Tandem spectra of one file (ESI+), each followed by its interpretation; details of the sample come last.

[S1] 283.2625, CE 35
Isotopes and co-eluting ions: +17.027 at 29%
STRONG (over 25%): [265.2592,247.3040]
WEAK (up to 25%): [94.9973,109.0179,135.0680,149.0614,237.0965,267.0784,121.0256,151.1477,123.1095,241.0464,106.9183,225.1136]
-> Ion formula probably C18H35O2+. Much of the strong signal is not assigned to this ion. Retention 47.3 min.

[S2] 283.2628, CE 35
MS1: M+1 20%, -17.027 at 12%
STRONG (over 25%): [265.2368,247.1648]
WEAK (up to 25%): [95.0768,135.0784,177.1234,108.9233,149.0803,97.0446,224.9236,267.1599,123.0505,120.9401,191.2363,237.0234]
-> Ion formula probably C18H35O2+. Much of the strong signal is not assigned to this ion. Retention 48.1 min.

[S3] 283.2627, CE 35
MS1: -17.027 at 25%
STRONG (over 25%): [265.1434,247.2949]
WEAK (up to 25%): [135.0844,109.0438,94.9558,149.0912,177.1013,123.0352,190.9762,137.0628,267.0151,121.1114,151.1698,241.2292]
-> Ion formula probably C18H35O2+. This spectrum alone may not be enough to confirm it. Much of the strong signal is not assigned to this ion. Retention 46.3 min.

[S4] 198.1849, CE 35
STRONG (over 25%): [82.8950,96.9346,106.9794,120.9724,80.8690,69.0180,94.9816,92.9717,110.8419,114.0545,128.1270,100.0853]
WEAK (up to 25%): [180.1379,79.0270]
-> No annotation. Retention 47.4 min.

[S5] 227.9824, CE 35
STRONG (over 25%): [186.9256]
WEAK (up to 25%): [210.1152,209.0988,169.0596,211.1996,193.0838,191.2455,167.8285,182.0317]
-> Reads as inorganic or metal-containing ion. This scan alone may not settle the call. Retention 47.4 min.

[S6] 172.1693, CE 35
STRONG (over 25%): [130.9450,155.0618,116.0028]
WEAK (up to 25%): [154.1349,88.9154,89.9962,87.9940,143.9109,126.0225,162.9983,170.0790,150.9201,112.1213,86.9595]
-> Ion formula probably C10H22NO+. Much of the strong signal is not assigned to this ion. The spectrum may be mixed. Retention 46.3 min.

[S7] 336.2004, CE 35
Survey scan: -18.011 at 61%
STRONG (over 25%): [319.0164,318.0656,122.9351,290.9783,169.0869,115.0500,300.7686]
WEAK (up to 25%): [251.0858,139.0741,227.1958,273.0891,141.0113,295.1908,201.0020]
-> Unassigned. Retention 48.3 min.

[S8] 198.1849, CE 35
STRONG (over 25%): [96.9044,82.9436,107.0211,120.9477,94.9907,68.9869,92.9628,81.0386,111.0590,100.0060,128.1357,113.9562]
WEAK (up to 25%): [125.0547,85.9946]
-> Ion formula probably C12H24NO+. Much of the strong signal is not assigned to this ion. The spectrum may be mixed. Retention 48.2 min.

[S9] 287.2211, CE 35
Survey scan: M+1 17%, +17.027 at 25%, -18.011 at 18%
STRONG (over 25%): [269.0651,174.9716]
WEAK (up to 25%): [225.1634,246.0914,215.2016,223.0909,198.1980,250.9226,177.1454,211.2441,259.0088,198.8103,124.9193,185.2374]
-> Ion formula probably C16H31O4+. Much of the strong signal is not assigned to this ion. Retention 47.3 min.

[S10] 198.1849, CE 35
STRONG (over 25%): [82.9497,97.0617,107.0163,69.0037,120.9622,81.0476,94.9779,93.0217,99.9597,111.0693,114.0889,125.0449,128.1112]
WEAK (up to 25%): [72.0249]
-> Ion formula probably C12H24NO+. Much of the strong signal is not assigned to this ion. Retention 46.5 min.

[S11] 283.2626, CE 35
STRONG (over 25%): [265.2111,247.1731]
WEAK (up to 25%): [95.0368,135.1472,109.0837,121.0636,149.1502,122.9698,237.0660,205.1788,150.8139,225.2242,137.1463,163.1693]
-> Ion formula probably C18H35O2+. This scan alone may not settle the call. Much of the strong signal is not assigned to this ion. Retention 47.8 min.

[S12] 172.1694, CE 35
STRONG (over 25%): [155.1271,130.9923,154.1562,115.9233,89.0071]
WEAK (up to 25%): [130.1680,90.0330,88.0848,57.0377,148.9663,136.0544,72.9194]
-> Ion formula probably C10H22NO+. This scan alone may not settle the call. Much of the strong signal is not assigned to this ion. Retention 46.3 min.

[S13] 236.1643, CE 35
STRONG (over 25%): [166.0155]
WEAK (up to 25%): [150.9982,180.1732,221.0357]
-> Ion formula probably C14H22NO2+. This scan alone may not settle the call. Much of the strong signal is not assigned to this ion. Retention 46.7 min.

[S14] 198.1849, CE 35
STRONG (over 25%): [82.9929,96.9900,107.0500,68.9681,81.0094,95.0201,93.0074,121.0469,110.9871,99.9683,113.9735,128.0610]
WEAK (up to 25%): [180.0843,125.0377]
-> Ion formula probably C12H24NO+. Much of the strong signal is not assigned to this ion. The spectrum may be mixed. Retention 47.8 min.

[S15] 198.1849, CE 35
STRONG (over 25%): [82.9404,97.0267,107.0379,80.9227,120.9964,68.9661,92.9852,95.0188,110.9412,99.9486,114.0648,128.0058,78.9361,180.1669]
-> Ion formula probably C12H24NO+. Much of the strong signal is not assigned to this ion. The spectrum may be mixed. Retention 48.2 min.

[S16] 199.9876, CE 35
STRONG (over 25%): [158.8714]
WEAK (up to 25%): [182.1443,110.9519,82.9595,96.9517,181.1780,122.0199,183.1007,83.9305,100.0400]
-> Reads as inorganic or metal-containing ion. This scan alone may not settle the call. Retention 48.3 min.

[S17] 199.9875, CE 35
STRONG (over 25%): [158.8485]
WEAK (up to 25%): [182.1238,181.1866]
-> Reads as inorganic or metal-containing ion. This scan alone may not settle the call. Retention 47.5 min.

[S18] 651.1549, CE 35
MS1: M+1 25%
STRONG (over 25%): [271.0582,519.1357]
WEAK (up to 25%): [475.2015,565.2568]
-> Tentative formulas, best first: C23H32N4O16P+ 0.10. Retention 48.1 min.

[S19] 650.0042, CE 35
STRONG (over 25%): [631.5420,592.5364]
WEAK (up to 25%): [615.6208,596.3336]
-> Reads as inorganic or metal-containing ion. Retention 46.5 min.

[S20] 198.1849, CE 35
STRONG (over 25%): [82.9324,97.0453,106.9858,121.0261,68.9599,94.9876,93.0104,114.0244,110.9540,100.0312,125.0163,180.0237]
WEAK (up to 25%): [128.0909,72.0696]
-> Ion formula probably C12H24NO+. Much of the strong signal is not assigned to this ion. Retention 46.9 min.

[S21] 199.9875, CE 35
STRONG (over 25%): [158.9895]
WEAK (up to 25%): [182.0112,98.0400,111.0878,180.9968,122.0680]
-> Reads as inorganic or metal-containing ion. This scan alone may not settle the call. The spectrum may be mixed. Retention 47.5 min.

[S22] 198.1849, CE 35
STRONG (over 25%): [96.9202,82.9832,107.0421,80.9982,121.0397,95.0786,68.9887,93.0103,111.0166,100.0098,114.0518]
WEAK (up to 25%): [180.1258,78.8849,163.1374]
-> Ion formula probably C12H24NO+. Much of the strong signal is not assigned to this ion. Retention 47.3 min.

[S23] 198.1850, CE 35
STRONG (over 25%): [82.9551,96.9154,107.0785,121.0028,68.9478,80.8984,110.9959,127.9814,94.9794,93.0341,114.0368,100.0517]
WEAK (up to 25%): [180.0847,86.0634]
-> Ion formula probably C12H24NO+. This scan alone may not settle the call. Much of the strong signal is not assigned to this ion. Retention 47.0 min.

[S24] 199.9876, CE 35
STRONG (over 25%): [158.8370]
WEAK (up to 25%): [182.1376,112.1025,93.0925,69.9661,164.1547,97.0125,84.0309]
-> Reads as inorganic or metal-containing ion. Retention 48.3 min.

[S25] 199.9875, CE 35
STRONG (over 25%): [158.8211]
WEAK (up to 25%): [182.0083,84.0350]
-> Reads as inorganic or metal-containing ion. This scan alone may not settle the call. Retention 46.2 min.

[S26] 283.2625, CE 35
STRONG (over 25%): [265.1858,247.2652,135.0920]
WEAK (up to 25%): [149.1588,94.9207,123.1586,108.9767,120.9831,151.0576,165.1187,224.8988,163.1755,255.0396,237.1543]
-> Ion formula probably C18H35O2+. This scan alone may not settle the call. Much of the strong signal is not assigned to this ion. Retention 47.7 min.

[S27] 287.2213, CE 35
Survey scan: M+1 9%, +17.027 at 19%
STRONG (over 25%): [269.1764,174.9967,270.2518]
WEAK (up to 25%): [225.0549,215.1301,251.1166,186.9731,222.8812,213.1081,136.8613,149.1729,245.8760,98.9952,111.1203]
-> Ion formula probably C16H31O4+. Much of the strong signal is not assigned to this ion. Retention 46.9 min.

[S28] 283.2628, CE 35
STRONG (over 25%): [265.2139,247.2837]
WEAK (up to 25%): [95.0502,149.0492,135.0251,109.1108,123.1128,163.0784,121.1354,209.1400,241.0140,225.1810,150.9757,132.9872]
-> Ion formula probably C18H35O2+. Much of the strong signal is not assigned to this ion. Retention 46.9 min.

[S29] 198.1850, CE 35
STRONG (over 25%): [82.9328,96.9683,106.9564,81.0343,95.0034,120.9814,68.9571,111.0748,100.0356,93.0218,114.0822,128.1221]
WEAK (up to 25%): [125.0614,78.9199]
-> Ion formula probably C12H24NO+. Much of the strong signal is not assigned to this ion. The spectrum may be mixed. Retention 47.8 min.

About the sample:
Mass spectrometer: LTQ-FT (Thermo Fisher Scientific)
Sample: blank or medium control
Dataset: LC-MS analysis of parsley
Accession: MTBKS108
